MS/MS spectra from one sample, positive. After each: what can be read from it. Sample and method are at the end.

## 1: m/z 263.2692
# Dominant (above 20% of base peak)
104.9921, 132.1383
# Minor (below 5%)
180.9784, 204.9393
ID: Ion formula probably C14H35N2O2+. A better scan would help confirm this. Confidence 0.73. tR 18.2 min.

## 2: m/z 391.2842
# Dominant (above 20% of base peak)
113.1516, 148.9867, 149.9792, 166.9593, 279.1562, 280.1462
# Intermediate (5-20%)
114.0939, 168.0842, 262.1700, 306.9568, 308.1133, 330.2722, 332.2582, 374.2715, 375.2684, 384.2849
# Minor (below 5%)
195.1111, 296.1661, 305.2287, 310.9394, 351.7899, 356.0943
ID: Ion formula probably C24H39O4+. A better scan would help confirm this. Some main peaks are unassigned, so the spectrum may be mixed. tR 17.8 min.

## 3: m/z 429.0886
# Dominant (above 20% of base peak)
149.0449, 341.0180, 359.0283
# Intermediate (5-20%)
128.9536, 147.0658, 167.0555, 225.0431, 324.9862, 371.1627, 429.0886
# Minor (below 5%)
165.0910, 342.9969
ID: Reads as siloxane background ion. Confidence 0.95. tR 16.6 min.

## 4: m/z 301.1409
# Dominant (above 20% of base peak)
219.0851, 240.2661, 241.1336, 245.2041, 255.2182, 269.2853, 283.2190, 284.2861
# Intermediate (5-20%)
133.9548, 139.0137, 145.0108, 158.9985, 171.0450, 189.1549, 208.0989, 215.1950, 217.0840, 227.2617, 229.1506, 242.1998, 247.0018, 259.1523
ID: Ion formula probably C16H22NaO4+. A better scan would help confirm this. Some main peaks are unassigned, so the spectrum may be mixed. tR 16.5 min.

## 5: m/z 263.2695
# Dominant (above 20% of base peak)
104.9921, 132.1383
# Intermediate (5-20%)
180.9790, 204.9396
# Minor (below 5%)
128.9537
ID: Ion formula probably C14H35N2O2+. A better scan would help confirm this. Confidence 0.71. tR 16.4 min.

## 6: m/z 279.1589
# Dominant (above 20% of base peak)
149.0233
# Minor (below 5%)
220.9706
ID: C16H23O4+; most likely C16H22O4 as [M+H]+. No structure assigned. Likely class: Benzene and substituted derivatives. Confidence 0.98. tR 16.3 min.
Structure candidates for C16H22O4 [M+H]+, most likely first: Dibutyl phthalate, CCCCOC(=O)c1ccccc1C(=O)OCCCC 30%; Diisobutyl phthalate, CC(C)COC(=O)c1ccccc1C(=O)OCC(C)C 11%; MEHP, CCCCC(CC)COC(=O)c1ccccc1C(=O)O 7%; Octyl hydrogen phthalate, CCCCCCCCOC(=O)c1ccccc1C(=O)O 5%; something else 47%

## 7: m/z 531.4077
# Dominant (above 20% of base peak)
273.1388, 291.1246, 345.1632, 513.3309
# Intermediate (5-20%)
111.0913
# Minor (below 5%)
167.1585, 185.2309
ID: Ion formula probably C30H59O5S+. A better scan would help confirm this. Some main peaks are unassigned, so the spectrum may be mixed. tR 16.7 min.

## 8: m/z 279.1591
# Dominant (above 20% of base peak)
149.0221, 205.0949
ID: Ion formula C16H23O4+; adduct and structure open. A better scan would help confirm this. Some main peaks are unassigned, so the spectrum may be mixed. tR 18.6 min.

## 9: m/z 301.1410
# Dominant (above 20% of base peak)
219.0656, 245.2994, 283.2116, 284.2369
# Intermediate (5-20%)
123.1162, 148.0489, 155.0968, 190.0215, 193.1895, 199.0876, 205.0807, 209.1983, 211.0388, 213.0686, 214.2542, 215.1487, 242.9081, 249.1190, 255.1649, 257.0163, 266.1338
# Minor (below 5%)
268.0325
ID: Ion formula C16H22NaO4+; adduct and structure open. This ion alone may not settle the call. tR 17.2 min.

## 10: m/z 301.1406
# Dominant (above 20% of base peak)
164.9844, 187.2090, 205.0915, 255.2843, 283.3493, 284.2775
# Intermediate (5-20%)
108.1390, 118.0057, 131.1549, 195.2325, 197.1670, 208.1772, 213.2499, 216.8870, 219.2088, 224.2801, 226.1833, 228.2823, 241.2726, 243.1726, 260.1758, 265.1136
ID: Ion formula probably C16H22NaO4+. Some main peaks are unassigned, so the spectrum may be mixed. tR 16.1 min.

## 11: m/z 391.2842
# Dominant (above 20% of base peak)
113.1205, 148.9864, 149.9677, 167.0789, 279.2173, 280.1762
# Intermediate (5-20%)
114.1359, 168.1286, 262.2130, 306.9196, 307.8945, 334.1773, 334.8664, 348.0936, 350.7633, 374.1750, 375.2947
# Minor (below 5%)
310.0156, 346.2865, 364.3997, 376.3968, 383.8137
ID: Ion formula probably C24H39O4+. A better scan would help confirm this. Some main peaks are unassigned, so the spectrum may be mixed. tR 18.7 min.

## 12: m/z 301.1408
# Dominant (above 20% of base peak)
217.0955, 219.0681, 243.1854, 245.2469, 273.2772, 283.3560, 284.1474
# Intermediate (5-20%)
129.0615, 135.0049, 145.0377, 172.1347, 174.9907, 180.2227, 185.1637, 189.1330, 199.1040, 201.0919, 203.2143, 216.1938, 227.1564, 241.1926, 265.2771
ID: Ion formula probably C16H22NaO4+. Some main peaks are unassigned, so the spectrum may be mixed. tR 17.8 min.

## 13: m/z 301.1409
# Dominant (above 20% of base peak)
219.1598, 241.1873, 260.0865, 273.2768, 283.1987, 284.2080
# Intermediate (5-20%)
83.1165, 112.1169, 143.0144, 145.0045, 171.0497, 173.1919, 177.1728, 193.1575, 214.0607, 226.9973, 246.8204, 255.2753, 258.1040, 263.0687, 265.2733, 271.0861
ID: Ion formula C16H22NaO4+; adduct and structure open. This ion alone may not settle the call. Some main peaks are unassigned, so the spectrum may be mixed. tR 18.2 min.

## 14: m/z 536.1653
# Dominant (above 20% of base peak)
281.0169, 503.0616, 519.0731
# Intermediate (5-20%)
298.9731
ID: Reads as siloxane background ion. A better scan would help confirm this. Confidence 0.93. tR 18.8 min.

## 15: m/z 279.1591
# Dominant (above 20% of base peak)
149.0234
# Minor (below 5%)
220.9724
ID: C16H23O4+; most likely C16H22O4 as [M+H]+. No structure assigned. Likely class: Benzene and substituted derivatives. Confidence 0.98. tR 17.2 min.
Structure candidates for C16H22O4 [M+H]+, most likely first: Dibutyl phthalate, CCCCOC(=O)c1ccccc1C(=O)OCCCC 30%; Diisobutyl phthalate, CC(C)COC(=O)c1ccccc1C(=O)OCC(C)C 11%; MEHP, CCCCC(CC)COC(=O)c1ccccc1C(=O)O 7%; Octyl hydrogen phthalate, CCCCCCCCOC(=O)c1ccccc1C(=O)O 5%; something else 47%

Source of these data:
Instrument: LTQ Velos ETD
Run type: blank
Method: LC-MS/MS lipidomics positive mode
Title: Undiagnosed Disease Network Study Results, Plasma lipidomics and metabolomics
